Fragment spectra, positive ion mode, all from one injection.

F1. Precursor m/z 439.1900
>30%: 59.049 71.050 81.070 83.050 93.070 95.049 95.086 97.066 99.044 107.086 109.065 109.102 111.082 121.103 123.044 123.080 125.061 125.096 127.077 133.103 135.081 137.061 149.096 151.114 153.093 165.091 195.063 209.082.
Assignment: By mass alone: 125.061 C7H9O2+, 109.102 C8H13+, 107.086 C8H11+, 97.066 C6H9O+, 95.086 C7H11+, 93.070 C7H9+, 83.050 C5H7O+, 81.070 C6H9+, 71.050 C4H7O+, 59.049 C3H7O+. RT = 3.4 min

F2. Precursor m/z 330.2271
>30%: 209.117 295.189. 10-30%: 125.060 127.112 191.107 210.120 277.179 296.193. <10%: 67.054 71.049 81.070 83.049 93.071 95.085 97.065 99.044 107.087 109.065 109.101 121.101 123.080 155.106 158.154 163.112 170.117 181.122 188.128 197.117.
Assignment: Ion C17H32NO5+, likely [M+NH4]+ of C17H28O5; structure open. Much of the strong signal is not assigned to this ion. RT = 3.5 min

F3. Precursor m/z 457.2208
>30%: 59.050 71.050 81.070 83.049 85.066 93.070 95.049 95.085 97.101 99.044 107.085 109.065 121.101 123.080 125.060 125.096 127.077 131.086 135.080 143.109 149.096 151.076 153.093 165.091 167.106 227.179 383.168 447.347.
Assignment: Ion formula C26H33O7+; adduct and structure open. A better scan would help confirm this. RT = 3.5 min.
Assigned peaks: 59.050 C3H7O+; 71.050 C4H7O+; 81.070 C6H9+; 83.049 C5H7O+; 85.066 C5H9O+; 93.070 C7H9+; 95.049 C6H7O+; 95.085 C7H11+; 97.101 C7H13+; 99.044 C5H7O2+; 107.085 C8H11+; 109.065 C7H9O+; 125.060 C7H9O2+; 131.086 C10H11+; 135.080 C9H11O+; 149.096 C10H13O+; 151.076 C9H11O2+; 165.091 C10H13O2+; 167.106 C10H15O2+; 227.179 C17H23+

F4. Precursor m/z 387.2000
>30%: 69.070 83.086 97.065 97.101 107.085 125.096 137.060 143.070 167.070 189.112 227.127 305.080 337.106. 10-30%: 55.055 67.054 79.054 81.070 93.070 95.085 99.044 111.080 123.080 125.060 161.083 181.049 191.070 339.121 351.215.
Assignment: Ion C19H31O8+, likely [M+H]+ of C19H30O8; structure open. A better scan would help confirm this. RT = 3.5 min.
Assigned peaks: 55.055 C4H7+; 67.054 C5H7+; 69.070 C5H9+; 79.054 C6H7+; 81.070 C6H9+; 83.086 C6H11+; 93.070 C7H9+; 95.085 C7H11+; 97.065 C6H9O+; 97.101 C7H13+; 99.044 C5H7O2+; 107.085 C8H11+; 111.080 C7H11O+; 125.060 C7H9O2+; 137.060 C8H9O2+; 143.070 C7H11O3+; 167.070 C9H11O3+; 181.049 C9H9O4+; 189.112 C9H17O4+; 191.070 C11H11O3+; 227.127 C12H19O4+

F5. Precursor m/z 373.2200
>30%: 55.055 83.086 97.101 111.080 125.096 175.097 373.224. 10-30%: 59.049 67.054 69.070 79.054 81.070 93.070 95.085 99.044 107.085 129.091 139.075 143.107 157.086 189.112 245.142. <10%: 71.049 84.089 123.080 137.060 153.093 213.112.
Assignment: Ion formula probably C19H33O7+. RT = 3.5 min.
Assigned peaks: 55.055 C4H7+; 59.049 C3H7O+; 67.054 C5H7+; 69.070 C5H9+; 71.049 C4H7O+; 79.054 C6H7+; 81.070 C6H9+; 83.086 C6H11+; 93.070 C7H9+; 95.085 C7H11+; 97.101 C7H13+; 99.044 C5H7O2+; 107.085 C8H11+; 111.080 C7H11O+; 129.091 C7H13O2+; 137.060 C8H9O2+; 139.075 C8H11O2+; 143.107 C8H15O2+; 157.086 C8H13O3+; 175.097 C8H15O4+; 189.112 C9H17O4+; 213.112 C11H17O4+; 373.224 precursor

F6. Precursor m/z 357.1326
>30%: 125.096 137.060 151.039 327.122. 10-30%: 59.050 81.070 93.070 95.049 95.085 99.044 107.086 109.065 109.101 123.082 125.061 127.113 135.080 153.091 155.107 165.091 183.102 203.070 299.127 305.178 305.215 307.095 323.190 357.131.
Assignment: Ion C20H21O6+, likely [M+H]+ of C20H20O6; structure open. A better scan would help confirm this. RT = 3.5 min.
Assigned peaks: 59.050 C3H7O+; 81.070 C6H9+; 93.070 C7H9+; 95.049 C6H7O+; 95.085 C7H11+; 99.044 C5H7O2+; 107.086 C8H11+; 109.065 C7H9O+; 109.101 C8H13+; 135.080 C9H11O+; 137.060 C8H9O2+; 151.039 C8H7O3+; 153.091 C9H13O2+; 155.107 C9H15O2+; 165.091 C10H13O2+; 183.102 C10H15O3+; 203.070 C12H11O3+; 299.127 C18H19O4+ loss of C2H2O2; 307.095 C19H15O4+ loss of CH6O2; 327.122 C19H19O5+ loss of CH2O; 357.131 precursor
Chance of each structure for C20H20O6 [M+H]+: Balanophonin, COc1cc(C2Oc3c(OC)cc(C=CC=O)cc3C2CO)ccc1O, p=0.12; something else, p=0.88

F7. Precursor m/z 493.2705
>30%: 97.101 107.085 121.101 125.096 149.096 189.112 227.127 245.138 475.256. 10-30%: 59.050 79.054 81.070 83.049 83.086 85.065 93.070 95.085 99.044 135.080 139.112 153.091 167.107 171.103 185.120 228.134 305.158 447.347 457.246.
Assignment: By mass alone: 107.085 C8H11+, 97.101 C7H13+, 95.085 C7H11+, 93.070 C7H9+, 83.086 C6H11+, 81.070 C6H9+, 79.054 C6H7+, 59.050 C3H7O+. RT = 3.5 min

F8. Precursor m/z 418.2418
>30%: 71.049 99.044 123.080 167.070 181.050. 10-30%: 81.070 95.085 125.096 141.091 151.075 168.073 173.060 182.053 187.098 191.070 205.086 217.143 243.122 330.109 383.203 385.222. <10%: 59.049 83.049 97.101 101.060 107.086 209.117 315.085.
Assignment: Ion C20H36NO8+, likely [M+NH4]+ of C20H32O8; structure open. A better scan would help confirm this. RT = 3.5 min.
Assigned peaks: 59.049 C3H7O+; 71.049 C4H7O+; 81.070 C6H9+; 83.049 C5H7O+; 95.085 C7H11+; 97.101 C7H13+; 99.044 C5H7O2+; 101.060 C5H9O2+; 107.086 C8H11+; 141.091 C8H13O2+; 151.075 C9H11O2+; 167.070 C9H11O3+; 173.060 C11H9O2+; 181.050 C9H9O4+; 187.098 C12H13NO+•; 191.070 C11H11O3+; 205.086 C12H13O3+; 209.117 C12H17O3+; 217.143 C11H21O4+; 243.122 C12H19O5+; 383.203 C20H31O7+ loss of H2O + NH3

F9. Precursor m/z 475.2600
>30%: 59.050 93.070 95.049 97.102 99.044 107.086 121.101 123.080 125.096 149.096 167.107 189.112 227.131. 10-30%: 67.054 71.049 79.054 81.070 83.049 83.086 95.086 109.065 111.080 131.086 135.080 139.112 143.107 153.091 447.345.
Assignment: By mass alone: 143.107 C8H15O2+, 131.086 C10H11+, 107.086 C8H11+, 97.102 C7H13+, 95.086 C7H11+, 93.070 C7H9+, 83.086 C6H11+, 81.070 C6H9+, 79.054 C6H7+, 67.054 C5H7+, 59.050 C3H7O+. RT = 3.5 min

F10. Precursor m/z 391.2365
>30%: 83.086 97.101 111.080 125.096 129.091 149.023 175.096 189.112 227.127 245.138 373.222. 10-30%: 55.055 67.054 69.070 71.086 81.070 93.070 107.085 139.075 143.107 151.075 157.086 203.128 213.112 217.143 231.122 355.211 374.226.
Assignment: By mass alone: 107.085 C8H11+, 97.101 C7H13+, 93.070 C7H9+, 83.086 C6H11+, 81.070 C6H9+, 71.086 C5H11+, 69.070 C5H9+, 67.054 C5H7+, 55.055 C4H7+. RT = 3.5 min

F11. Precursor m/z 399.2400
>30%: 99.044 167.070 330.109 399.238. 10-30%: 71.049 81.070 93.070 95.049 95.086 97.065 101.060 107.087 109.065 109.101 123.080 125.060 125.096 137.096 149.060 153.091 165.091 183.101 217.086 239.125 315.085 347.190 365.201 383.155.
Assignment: By mass alone: 109.101 C8H13+, 107.087 C8H11+, 95.086 C7H11+, 93.070 C7H9+, 81.070 C6H9+. RT = 3.5 min

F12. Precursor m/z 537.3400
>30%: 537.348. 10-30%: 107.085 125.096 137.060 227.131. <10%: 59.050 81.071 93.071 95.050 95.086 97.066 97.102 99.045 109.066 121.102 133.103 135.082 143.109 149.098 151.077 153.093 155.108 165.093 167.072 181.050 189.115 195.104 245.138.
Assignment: By mass alone: 107.085 C8H11+, 99.045 C5H7O2+, 97.102 C7H13+, 97.066 C6H9O+, 95.086 C7H11+, 95.050 C6H7O+, 93.071 C7H9+, 81.071 C6H9+, 59.050 C3H7O+. RT = 3.5 min

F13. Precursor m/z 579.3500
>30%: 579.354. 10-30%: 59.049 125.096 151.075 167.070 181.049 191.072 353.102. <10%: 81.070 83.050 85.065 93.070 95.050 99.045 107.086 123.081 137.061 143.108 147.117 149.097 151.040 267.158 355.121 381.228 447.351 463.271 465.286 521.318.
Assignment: By mass alone: 149.097 C10H13O+, 147.117 C11H15+, 143.108 C8H15O2+, 107.086 C8H11+, 99.045 C5H7O2+, 95.050 C6H7O+, 93.070 C7H9+, 85.065 C5H9O+, 81.070 C6H9+, 59.049 C3H7O+. RT = 3.5 min

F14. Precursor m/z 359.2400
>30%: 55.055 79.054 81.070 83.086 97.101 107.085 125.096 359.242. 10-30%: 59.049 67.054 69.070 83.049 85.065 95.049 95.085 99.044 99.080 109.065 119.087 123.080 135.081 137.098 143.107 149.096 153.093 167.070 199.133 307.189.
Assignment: By mass alone: 107.085 C8H11+, 97.101 C7H13+, 95.085 C7H11+, 83.086 C6H11+, 81.070 C6H9+, 79.054 C6H7+, 69.070 C5H9+, 67.054 C5H7+, 59.049 C3H7O+, 55.055 C4H7+. Tentative formulas, best first: C19H35O6+ (97% of fragment height). RT = 3.5 min

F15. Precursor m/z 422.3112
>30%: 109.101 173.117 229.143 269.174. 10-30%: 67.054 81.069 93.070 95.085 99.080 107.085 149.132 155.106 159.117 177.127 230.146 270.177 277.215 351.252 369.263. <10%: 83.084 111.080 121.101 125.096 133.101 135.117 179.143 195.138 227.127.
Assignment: Likely the lipid MG 18:1;O3 (C21H40O7, [M+NH4]+). RT = 3.6 min.
Assigned peaks: 67.054 C5H7+; 81.069 C6H9+; 83.084 C6H11+; 93.070 C7H9+; 95.085 C7H11+; 99.080 C6H11O+; 107.085 C8H11+; 109.101 C8H13+; 111.080 C7H11O+; 133.101 C10H13+; 135.117 C10H15+; 149.132 C11H17+; 155.106 C9H15O2+; 159.117 C12H15+; 173.117 C9H17O3+; 177.127 C12H17O+; 179.143 C12H19O+; 195.138 C12H19O2+; 227.127 C12H19O4+; 229.143 C12H21O4+; 277.215 C18H29O2+; 351.252 C21H35O4+ loss of H9NO3; 369.263 C21H37O5+ loss of 2 H2O + NH3

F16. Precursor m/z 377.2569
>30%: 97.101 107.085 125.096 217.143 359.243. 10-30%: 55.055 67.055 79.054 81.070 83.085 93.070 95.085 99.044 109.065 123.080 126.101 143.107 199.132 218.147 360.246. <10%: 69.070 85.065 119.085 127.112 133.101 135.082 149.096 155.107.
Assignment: By mass alone: 133.101 C10H13+, 119.085 C9H11+, 107.085 C8H11+, 97.101 C7H13+, 95.085 C7H11+, 93.070 C7H9+, 83.085 C6H11+, 81.070 C6H9+, 79.054 C6H7+, 69.070 C5H9+, 67.055 C5H7+, 55.055 C4H7+. Tentative formulas, best first: C20H33N4O3+ (89% of fragment height). RT = 3.6 min

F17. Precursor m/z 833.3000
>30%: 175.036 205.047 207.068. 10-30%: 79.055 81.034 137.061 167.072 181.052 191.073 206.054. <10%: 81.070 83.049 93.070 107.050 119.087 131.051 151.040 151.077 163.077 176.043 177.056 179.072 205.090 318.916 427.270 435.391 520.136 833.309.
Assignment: Tentatively COc1cc(C(O)C(CO)Oc2c(OC)cc(C3OCC4C(c5cc(OC)c(OC(CO)C(O)c6ccc(O)c(OC)c6)c(OC)c5)OCC34)cc2OC)ccc1O or a related isomer (C42H50O16, [M+Na]+). Another ion of the same compound would help confirm this. RT = 3.6 min.
Assigned peaks: 79.055 C6H7+; 81.034 C5H5O+; 81.070 C6H9+; 83.049 C5H7O+; 93.070 C7H9+; 107.050 C7H7O+; 119.087 C9H11+; 137.061 C8H9O2+; 175.036 C8H8NaO3+; 177.056 C10H9O3+; 205.047 C9H10NaO4+; 206.054 C9H11NaO4+•; 427.270 C23H39O7+; 833.309 precursor

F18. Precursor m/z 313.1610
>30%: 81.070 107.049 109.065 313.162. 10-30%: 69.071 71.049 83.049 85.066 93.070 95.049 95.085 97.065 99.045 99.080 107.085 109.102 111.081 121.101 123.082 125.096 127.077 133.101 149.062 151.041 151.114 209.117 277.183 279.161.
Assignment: Mass differences fit HCl to 277.183. By mass alone: 133.101 C10H13+, 107.085 C8H11+, 99.045 C5H7O2+, 95.085 C7H11+, 93.070 C7H9+, 85.066 C5H9O+, 81.070 C6H9+, 69.071 C5H9+. RT = 3.6 min

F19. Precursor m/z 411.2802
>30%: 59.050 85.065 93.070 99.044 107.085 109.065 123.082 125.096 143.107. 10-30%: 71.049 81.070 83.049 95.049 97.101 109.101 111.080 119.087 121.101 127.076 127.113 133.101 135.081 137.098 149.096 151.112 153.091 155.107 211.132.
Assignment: By mass alone: 133.101 C10H13+, 109.101 C8H13+, 107.085 C8H11+, 97.101 C7H13+, 93.070 C7H9+, 81.070 C6H9+, 59.050 C3H7O+. RT = 3.6 min

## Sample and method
Sample origin: Homo sapiens
Mass spectrometer: Q Exactive
Preparation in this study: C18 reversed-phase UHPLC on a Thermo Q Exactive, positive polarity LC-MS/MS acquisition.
Method: C18 RP-UHPLC, positive mode, Q Exactive
Material: feces
Project: ONR HumanStudy
Keywords: Sleep
MassIVE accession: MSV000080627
